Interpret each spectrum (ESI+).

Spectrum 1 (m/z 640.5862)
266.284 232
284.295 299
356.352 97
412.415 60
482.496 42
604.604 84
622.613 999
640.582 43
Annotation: The ion is C39H78NO5+. Much of the strong signal is not assigned to this ion. RT = 63.4 min

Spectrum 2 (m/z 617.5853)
93.070 300 C7H9+
95.085 686 C7H11+
97.065 259 C6H9O+
97.101 421 C7H13+
107.085 224 C8H11+
109.101 531 C8H13+
111.117 171 C8H15+
121.101 466 C9H13+
123.117 286 C9H15+
135.117 477 C10H15+
137.132 124 C10H17+
149.133 215 C11H17+
163.148 103 C12H19+
250.253 294
251.258 99
262.253 562
263.256 216
279.268 509 C19H35O+
307.299 695 C21H39O+
335.331 328 C23H43O+
599.576 161 C41H75O2+
617.585 999 C41H77O3+ precursor
Annotation: Tentative composition C41H77O3+. This scan alone may not settle the call. Confidence 0.76. RT = 63.2 min

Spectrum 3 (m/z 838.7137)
280.300 204 C19H38N+
281.303 121
292.300 999 C20H38N+
293.303 670
310.310 93 C20H40NO+
311.314 62
647.653 53
656.624 101 C48H80+•
659.653 218
661.669 95
677.664 43
780.616 52
Annotation: Tentatively the lipid HexCer 44:2;O2 (C50H95NO8, [M+H]+). Confidence 0.58. RT = 64.4 min

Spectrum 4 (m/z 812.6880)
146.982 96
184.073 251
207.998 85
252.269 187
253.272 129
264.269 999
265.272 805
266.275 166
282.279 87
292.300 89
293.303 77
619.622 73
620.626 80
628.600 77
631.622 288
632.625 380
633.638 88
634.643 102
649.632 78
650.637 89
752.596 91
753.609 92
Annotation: Likely the lipid HexCer 42:2;O2 (C48H91NO8, [M+H]+). What was isolated is the M+2 isotope of that ion. Confidence 0.90. RT = 62.7 min

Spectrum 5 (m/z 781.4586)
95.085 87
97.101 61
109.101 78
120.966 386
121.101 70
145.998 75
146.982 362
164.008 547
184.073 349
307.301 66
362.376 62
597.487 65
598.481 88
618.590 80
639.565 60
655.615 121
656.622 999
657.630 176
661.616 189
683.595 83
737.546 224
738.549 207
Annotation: Fragments with one fitting formula: 121.101 C9H13+, 109.101 C8H13+, 97.101 C7H13+, 95.085 C7H11+. RT = 64.4 min

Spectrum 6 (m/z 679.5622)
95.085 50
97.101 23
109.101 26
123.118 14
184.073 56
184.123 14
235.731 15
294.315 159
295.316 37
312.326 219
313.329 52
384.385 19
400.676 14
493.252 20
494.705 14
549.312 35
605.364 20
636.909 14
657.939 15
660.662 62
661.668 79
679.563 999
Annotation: Tentative composition C43H76NaO4+. This ion alone may not settle the call. RT = 64.0 min

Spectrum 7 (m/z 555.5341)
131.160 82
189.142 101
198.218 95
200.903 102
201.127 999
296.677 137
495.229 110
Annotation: Tentative composition C35H71O4+. This scan alone may not settle the call. RT = 63.3 min

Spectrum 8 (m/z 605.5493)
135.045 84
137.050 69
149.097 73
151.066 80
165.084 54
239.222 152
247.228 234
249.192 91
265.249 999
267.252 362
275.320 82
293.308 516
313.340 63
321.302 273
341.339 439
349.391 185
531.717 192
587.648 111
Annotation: Tentative composition C39H73O4+. This scan alone may not settle the call. RT = 63.4 min

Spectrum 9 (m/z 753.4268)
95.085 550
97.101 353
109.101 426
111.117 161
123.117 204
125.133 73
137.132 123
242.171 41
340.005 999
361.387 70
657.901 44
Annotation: Fragments with one fitting formula: 137.132 C10H17+, 125.133 C9H17+, 123.117 C9H15+, 111.117 C8H15+, 109.101 C8H13+, 97.101 C7H13+, 95.085 C7H11+. RT = 64.1 min

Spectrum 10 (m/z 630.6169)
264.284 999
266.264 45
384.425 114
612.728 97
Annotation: Tentative composition C42H80NO2+. This scan alone may not settle the call. Much of the strong signal is not assigned to this ion. RT = 62.9 min

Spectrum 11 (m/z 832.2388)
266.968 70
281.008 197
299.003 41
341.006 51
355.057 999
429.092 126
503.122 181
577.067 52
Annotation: Reads as siloxane background ion. This scan alone may not settle the call. Confidence 0.93. RT = 65.1 min

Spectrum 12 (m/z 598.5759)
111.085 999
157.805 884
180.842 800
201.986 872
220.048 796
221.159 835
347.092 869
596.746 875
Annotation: Tentative composition C37H76NO4+. This scan alone may not settle the call. RT = 63.6 min

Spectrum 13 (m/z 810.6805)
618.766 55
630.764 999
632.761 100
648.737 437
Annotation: The ion is C48H92NO8+. This scan alone may not settle the call. Much of the strong signal is not assigned to this ion. RT = 62.7 min

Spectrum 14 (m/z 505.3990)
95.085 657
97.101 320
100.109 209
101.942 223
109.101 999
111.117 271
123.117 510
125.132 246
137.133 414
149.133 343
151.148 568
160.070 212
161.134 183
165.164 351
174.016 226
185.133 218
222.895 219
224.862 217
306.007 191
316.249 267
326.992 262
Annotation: Fragments with one fitting formula: 165.164 C12H21+, 151.148 C11H19+, 137.133 C10H17+, 125.132 C9H17+, 123.117 C9H15+, 111.117 C8H15+, 109.101 C8H13+, 97.101 C7H13+, 95.085 C7H11+. Ranked ion formulas (unconfirmed): C30H53N2O4+ (62% of fragment height). RT = 64.1 min

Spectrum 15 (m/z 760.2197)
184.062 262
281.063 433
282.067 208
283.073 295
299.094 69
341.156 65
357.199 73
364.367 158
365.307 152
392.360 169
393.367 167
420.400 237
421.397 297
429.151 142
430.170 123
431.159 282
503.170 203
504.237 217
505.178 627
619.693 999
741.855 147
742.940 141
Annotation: Reads as siloxane background ion. This scan alone may not settle the call. Confidence 0.93. RT = 63.5 min

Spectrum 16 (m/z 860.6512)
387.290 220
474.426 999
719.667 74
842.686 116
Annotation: The ion is C51H91NO7P+. This scan alone may not settle the call. RT = 63.7 min

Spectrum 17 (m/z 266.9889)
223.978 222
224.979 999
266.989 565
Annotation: Reads as inorganic or metal-containing ion. Confidence 0.80. RT = 65.0 min

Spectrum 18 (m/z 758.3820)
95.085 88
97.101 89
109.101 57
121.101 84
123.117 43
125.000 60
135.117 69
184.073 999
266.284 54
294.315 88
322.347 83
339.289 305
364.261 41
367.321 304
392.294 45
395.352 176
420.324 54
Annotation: Fragments with one fitting formula: 135.117 C10H15+, 121.101 C9H13+, 109.101 C8H13+, 97.101 C7H13+, 95.085 C7H11+. RT = 64.1 min

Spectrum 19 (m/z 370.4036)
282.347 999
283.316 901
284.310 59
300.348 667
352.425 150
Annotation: The ion is C24H52NO+. This scan alone may not settle the call. Much of the strong signal is not assigned to this ion. RT = 63.8 min

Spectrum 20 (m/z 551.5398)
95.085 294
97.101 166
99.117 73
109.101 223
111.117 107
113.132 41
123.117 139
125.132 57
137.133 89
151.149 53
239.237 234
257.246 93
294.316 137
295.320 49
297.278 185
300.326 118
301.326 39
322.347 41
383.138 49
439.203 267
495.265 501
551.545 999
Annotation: Fragments with one fitting formula: 151.149 C11H19+, 137.133 C10H17+, 125.132 C9H17+, 123.117 C9H15+, 113.132 C8H17+, 111.117 C8H15+, 109.101 C8H13+, 99.117 C7H15+, 97.101 C7H13+, 95.085 C7H11+. RT = 64.4 min

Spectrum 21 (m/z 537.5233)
95.085 302 C7H11+
97.101 150 C7H13+
99.117 89 C7H15+
109.101 228 C8H13+
111.116 73 C8H15+
113.132 63 C8H17+
123.117 167 C9H15+
125.132 22 C9H17+
127.148 26 C9H19+
137.132 74 C10H17+
141.163 23 C10H21+
151.149 42 C11H19+
155.180 27 C11H23+
165.164 30 C12H21+
169.194 33 C12H25+
221.226 46 C16H29+
239.237 337 C16H31O+
257.247 98 C16H33O2+
263.275 25
281.281 27
297.279 239 C19H37O2+
537.524 999 C35H69O3+ precursor
Annotation: Tentative composition C35H69O3+. This ion alone may not settle the call. Confidence 0.60. RT = 63.3 min

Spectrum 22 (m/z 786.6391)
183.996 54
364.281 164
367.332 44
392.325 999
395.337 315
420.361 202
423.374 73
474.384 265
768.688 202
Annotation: The ion is C45H89NO7P+. This scan alone may not settle the call. RT = 65.1 min

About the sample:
Species: Homo sapiens
Instrument: LTQ Orbitrap Velos
Time: 0 hours
Material: Calu-3 2B4 cells
Treatment: MERS-CoV expressing RFP infection
Method: lipidomics, positive mode
Title: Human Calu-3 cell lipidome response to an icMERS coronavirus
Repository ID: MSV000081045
